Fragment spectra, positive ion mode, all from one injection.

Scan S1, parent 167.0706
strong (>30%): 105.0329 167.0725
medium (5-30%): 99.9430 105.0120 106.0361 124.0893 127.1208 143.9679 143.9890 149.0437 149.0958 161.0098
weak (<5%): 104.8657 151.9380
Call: Ion formula probably C9H11O3+. A better scan would help confirm this. Retention time: 3.0 min.

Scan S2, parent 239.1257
strong (>30%): 163.0749 [C10H11O2+ loss of C3H8O2] 239.1250 [precursor]
medium (5-30%): 95.0813 99.0693 106.0161 111.0831 113.0700 115.0695 124.0865 137.0698 164.0728 175.0239 175.1281 177.0528 [C10H9O3+ loss of C3H10O] 178.0041 221.1142 221.1536 223.1168
Call: C13H19O4+; most likely C13H18O4 as [M+H]+. No structure assigned. Likely class: Benzene and substituted derivatives. A better scan would help confirm this. (p = 0.83). Retention time: 3.1 min.
Candidates for C13H18O4 [M+H]+, with the chance of each: 1-(2-hydroxypropoxy)propan-2-yl benzoate, CC(O)COCC(C)OC(=O)c1ccccc1 29% | 1-(1-hydroxypropan-2-yloxy)propan-2-yl benzoate, CC(CO)OCC(C)OC(=O)c1ccccc1 6% | something else 65%

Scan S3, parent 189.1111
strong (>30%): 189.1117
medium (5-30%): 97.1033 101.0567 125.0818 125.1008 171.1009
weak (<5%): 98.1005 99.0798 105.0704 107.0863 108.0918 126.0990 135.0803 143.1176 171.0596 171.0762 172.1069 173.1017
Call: Ion formula C9H17O4+; adduct and structure open. A better scan would help confirm this. Retention time: 3.1 min.

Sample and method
Source given for the study: environmental samples
Mass spectrometer: maXis
Material: soil swab near human cadaver
Setting: temperate forest facility
Method: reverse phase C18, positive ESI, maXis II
Treatment: cadaver decomposition
Dataset: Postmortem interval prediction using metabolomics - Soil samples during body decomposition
